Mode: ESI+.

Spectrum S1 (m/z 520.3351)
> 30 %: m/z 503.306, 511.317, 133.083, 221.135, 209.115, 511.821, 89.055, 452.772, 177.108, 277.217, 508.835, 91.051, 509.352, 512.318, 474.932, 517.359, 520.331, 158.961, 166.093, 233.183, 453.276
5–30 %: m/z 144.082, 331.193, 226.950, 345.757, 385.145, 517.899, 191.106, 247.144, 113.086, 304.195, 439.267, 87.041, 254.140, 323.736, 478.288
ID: Best ion formula, uncertain: C22H50NO12+. A better scan would help confirm this. Much of the strong signal is not assigned to this ion. Observed at 14.4 min.

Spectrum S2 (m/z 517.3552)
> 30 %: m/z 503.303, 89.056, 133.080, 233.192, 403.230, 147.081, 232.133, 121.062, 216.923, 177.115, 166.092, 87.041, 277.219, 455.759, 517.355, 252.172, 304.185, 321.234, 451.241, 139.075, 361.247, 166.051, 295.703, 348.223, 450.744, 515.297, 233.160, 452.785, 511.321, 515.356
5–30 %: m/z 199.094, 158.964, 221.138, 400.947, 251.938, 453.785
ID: Best ion formula, uncertain: C28H51O8+. The selected precursor is its M+2 isotope peak. Observed at 14.4 min.

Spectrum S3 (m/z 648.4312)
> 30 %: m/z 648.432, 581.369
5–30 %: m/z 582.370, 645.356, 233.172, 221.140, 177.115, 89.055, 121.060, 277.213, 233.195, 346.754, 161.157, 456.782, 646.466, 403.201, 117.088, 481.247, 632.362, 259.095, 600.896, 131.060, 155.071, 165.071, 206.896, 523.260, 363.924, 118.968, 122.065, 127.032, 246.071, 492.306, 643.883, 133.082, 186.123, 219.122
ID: Best ion formula, uncertain: C33H62NO11+. This spectrum alone may not be enough to confirm it. Observed at 14.3 min.

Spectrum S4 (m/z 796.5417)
> 30 %: m/z 796.541 [C40H78NO14+ precursor]
5–30 %: m/z 233.190 [C16H25O+], 133.084 [C6H13O3+], 779.514 [C40H75O14+ (loss of NH3)], 89.055, 277.213 [C18H29O2+]
≤ 5 %: m/z 780.518, 625.393, 121.062, 234.195, 165.090 [C10H13O2+], 794.533, 311.300, 669.406 [C32H61O14+ (loss of C8H17N)], 87.039, 147.079 [C10H11O+], 278.222, 149.093, 155.064, 135.080 [C9H11O+], 551.313, 375.196 [C25H27O3+], 150.067, 165.072, 729.408, 171.073, 523.266, 713.453, 265.162 [C12H25O6+], 287.146 [C14H23O6+], 90.061, 177.114, 134.087, 163.107, 199.094, 321.246
ID: [M+NH4]+ of C40H74O14; a weak lead is Triton X-100.13, CC(C)(C)CC(C)(C)c1ccc(OCCOCCOCCOCCOCCOCCOCCOCCOCCOCCOCCOCCOCCO)cc1 or something close to it. Estimated probability 0.52. Observed at 14.3 min.
Structure candidates for C40H74O14 [M+NH4]+, most likely first: Triton X-100.13, CC(C)(C)CC(C)(C)c1ccc(OCCOCCOCCOCCOCCOCCOCCOCCOCCOCCOCCOCCOCCO)cc1, p=50% | CCCCCCCCc1ccc(OCCOCCOCCOCCOCCOCCOCCOCCOCCOCCOCCOCCOCCO)cc1, p=11% | none of these, p=39%

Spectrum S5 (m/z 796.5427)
> 30 %: m/z 796.543 [C40H78NO14+ precursor], 311.296 [C20H39O2+]
5–30 %: m/z 233.187, 133.083, 89.055, 312.295, 277.218 [C18H29O2+], 121.064 [C8H9O+], 779.513 [C40H75O14+ (loss of NH3)], 177.111 [C8H17O4+], 375.199 [C18H31O8+]
≤ 5 %: m/z 147.082, 780.532, 234.197, 149.094, 625.394, 287.149 [C14H23O6+], 303.236, 626.390, 265.163 [C12H25O6+], 87.040, 794.574, 165.085, 729.406, 278.225, 215.094, 551.308 [C26H47O12+], 159.104, 669.421, 566.337, 479.254, 595.327 [C28H51O13+], 794.532, 397.239, 197.086, 353.217 [C16H33O8+]
ID: [M+NH4]+ of C40H74O14; best candidate, uncertain: Triton X-100.13, CC(C)(C)CC(C)(C)c1ccc(OCCOCCOCCOCCOCCOCCOCCOCCOCCOCCOCCOCCOCCO)cc1. Estimated probability 0.69. Observed at 14.4 min.
Structure candidates for C40H74O14 [M+NH4]+, most likely first: Triton X-100.13, CC(C)(C)CC(C)(C)c1ccc(OCCOCCOCCOCCOCCOCCOCCOCCOCCOCCOCCOCCOCCO)cc1, p=69% | none of these, p=31%

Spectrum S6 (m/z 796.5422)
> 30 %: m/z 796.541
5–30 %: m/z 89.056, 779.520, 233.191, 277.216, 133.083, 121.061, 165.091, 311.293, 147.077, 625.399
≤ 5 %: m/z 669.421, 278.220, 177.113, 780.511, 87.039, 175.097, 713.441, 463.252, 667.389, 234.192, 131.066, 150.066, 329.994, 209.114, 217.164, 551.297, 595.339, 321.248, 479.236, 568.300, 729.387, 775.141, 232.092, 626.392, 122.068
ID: Ion formula C40H78NO14+; adduct and structure open. Observed at 14.3 min.

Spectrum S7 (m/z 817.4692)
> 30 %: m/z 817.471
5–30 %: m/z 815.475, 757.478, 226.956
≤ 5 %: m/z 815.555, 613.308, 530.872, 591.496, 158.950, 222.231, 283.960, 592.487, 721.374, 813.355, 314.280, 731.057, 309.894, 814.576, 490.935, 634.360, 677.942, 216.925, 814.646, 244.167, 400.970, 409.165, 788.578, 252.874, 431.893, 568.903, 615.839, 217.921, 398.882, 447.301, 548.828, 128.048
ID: Best ion formula, uncertain: C40H74KO14+. Another ion of the same compound would help confirm this. Observed at 14.5 min.

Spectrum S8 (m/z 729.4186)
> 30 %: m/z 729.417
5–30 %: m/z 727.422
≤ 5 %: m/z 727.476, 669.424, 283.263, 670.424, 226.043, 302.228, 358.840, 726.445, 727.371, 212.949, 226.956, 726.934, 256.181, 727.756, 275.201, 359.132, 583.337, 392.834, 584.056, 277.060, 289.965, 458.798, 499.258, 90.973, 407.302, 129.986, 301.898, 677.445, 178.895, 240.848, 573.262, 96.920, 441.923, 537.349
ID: Ion formula C36H66KO12+; adduct and structure open. Another ion of the same compound would help confirm this. Observed at 14.4 min.

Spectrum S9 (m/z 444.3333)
> 30 %: m/z 427.307 [C24H43O6+ (loss of NH3)], 315.181 [C16H27O6+ (loss of C8H19N)], 444.331 [C24H46NO6+ precursor]
5–30 %: m/z 428.308, 316.184, 89.056, 133.083, 233.189 [C16H25O+], 165.088, 121.062, 429.305, 147.081 [C10H11O+], 277.218
≤ 5 %: m/z 234.195, 177.113, 209.116, 210.124, 227.123, 278.226, 321.244, 149.096, 337.167, 317.184, 122.063, 271.152, 279.234, 113.130, 178.123, 135.080, 134.097, 171.058, 175.116, 276.205, 425.291
ID: Likely CC(C)(C)CC(C)(C)c1ccc(OCCOCCOCCOCCOCCO)cc1 (C24H42O6, [M+NH4]+). Estimated probability 0.75. Observed at 14.4 min.
Structure candidates for C24H42O6 [M+NH4]+, most likely first: CC(C)(C)CC(C)(C)c1ccc(OCCOCCOCCOCCOCCO)cc1, p=75% | CCCCCC(C)(C)c1ccc(OCCOCCOCCOCCOCCO)cc1, p=5% | none of these, p=20%

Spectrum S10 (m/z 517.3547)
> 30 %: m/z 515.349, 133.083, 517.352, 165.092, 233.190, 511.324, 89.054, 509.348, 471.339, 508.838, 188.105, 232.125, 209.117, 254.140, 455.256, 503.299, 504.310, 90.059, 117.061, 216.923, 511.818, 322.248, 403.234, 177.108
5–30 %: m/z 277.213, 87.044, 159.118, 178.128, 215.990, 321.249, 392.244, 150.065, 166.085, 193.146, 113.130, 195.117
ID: Best ion formula, uncertain: C28H51O8+. The selected precursor is its M+2 isotope peak. Observed at 14.4 min.

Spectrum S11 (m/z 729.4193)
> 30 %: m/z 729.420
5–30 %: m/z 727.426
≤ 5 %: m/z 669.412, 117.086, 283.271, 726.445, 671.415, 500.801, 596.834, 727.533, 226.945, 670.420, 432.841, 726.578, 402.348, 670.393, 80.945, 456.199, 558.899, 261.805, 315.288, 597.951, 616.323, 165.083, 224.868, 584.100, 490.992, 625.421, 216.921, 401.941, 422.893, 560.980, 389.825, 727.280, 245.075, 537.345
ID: Best ion formula, uncertain: C39H62NaO11+. A better scan would help confirm this. Observed at 14.4 min.

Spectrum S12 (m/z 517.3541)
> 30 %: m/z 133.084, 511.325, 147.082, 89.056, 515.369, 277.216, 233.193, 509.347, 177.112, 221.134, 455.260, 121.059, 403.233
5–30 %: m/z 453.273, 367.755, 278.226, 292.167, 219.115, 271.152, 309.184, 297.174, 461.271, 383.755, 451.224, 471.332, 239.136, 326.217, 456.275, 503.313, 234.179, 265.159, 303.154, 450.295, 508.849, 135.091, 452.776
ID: Best ion formula, uncertain: C28H51O8+. The selected precursor is its M+2 isotope peak. Observed at 14.4 min.

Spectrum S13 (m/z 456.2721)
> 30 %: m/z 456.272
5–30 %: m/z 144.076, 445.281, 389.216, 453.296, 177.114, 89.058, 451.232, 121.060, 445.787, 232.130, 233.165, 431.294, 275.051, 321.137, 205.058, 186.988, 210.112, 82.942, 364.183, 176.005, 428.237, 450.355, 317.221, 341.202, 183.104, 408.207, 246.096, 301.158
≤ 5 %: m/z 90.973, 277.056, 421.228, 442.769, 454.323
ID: Mass differences fit C2H4 to 428.237. Fragments with one fitting formula: 89.058 C4H9O2+. Possible markers: 89.058 (polyethylene glycol unit). Observed at 14.4 min.

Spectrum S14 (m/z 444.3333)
> 30 %: m/z 427.305 [C24H43O6+ (loss of NH3)], 315.180 [C16H27O6+ (loss of C8H19N)], 444.336
5–30 %: m/z 428.309, 121.062, 233.189 [C16H25O+], 316.183, 133.083, 89.056, 277.217, 165.088
≤ 5 %: m/z 429.311, 177.110, 209.115, 321.241, 147.084, 278.221, 317.189, 234.193, 122.064, 119.047, 165.060, 337.164, 210.113, 106.946, 149.096, 91.048, 178.109, 217.178, 430.294, 383.287
ID: Likely CC(C)(C)CC(C)(C)c1ccc(OCCOCCOCCOCCOCCO)cc1 (C24H42O6, [M+NH4]+). Estimated probability 0.75. Observed at 14.3 min.
Structure candidates for C24H42O6 [M+NH4]+, most likely first: CC(C)(C)CC(C)(C)c1ccc(OCCOCCOCCOCCOCCO)cc1, p=75% | CCCCCC(C)(C)c1ccc(OCCOCCOCCOCCOCCO)cc1, p=5% | none of these, p=20%

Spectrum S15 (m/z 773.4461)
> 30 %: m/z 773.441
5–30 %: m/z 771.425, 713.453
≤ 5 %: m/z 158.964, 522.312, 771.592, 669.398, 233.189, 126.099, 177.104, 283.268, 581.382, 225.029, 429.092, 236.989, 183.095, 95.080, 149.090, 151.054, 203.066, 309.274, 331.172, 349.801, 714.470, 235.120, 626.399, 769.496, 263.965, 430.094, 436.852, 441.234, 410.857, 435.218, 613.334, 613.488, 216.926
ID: Best ion formula, uncertain: C41H66NaO12+. A better scan would help confirm this. Observed at 14.3 min.

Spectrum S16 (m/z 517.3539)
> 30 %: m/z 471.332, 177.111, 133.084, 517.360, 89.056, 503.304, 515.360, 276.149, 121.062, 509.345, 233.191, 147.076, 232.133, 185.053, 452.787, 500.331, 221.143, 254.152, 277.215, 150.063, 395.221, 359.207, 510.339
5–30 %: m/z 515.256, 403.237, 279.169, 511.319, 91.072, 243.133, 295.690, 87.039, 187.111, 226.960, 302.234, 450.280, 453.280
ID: Best ion formula, uncertain: C28H51O8+. The selected precursor is its M+2 isotope peak. Observed at 14.3 min.

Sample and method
Source: Citrus sinensis
MS platform: maXis 4G
Sample: extract: ethanol (100%); material: leaf
Study: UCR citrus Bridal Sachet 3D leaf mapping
Tags: citrus, orange, HLB, greening, leaf
Accession: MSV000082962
